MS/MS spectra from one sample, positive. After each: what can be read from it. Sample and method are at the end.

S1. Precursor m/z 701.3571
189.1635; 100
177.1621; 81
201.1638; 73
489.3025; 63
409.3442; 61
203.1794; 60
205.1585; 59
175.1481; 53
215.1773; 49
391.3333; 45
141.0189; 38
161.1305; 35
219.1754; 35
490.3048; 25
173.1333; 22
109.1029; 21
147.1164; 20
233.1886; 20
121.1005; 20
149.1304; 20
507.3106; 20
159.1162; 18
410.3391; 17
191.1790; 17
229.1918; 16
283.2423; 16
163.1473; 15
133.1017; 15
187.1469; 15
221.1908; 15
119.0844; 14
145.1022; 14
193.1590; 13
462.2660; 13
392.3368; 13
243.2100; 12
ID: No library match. Formula: undetermined. By mass alone: 133.1017 C10H13+. Observed at 254 s.

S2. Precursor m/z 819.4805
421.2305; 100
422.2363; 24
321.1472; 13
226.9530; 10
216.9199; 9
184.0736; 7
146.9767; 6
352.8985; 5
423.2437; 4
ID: Best ion formula, uncertain: C36H78NaO14P2+. Confidence 0.74. Observed at 572 s.
Ranked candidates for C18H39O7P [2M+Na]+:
- Tri(butoxyethyl)phosphate, CCCCOCCOP(=O)(OCCOCCCC)OCCOCCCC 0.30
- none of these 0.70

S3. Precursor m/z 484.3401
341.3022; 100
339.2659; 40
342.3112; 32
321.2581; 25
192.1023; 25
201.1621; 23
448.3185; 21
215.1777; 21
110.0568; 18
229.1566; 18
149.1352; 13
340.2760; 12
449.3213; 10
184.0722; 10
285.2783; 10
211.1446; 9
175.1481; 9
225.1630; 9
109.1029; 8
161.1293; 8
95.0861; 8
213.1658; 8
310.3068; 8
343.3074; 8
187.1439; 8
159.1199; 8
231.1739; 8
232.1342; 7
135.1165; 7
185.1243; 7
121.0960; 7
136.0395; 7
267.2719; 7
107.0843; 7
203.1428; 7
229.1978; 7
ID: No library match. Formula: undetermined. Losses from the precursor: 2 H2O to 448.3185. By mass alone: 121.0960 C4H13N2O2+, 95.0861 C7H11+. Observed at 376 s.

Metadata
Source given for the study: animalia
Acquired on: maXis
Preparation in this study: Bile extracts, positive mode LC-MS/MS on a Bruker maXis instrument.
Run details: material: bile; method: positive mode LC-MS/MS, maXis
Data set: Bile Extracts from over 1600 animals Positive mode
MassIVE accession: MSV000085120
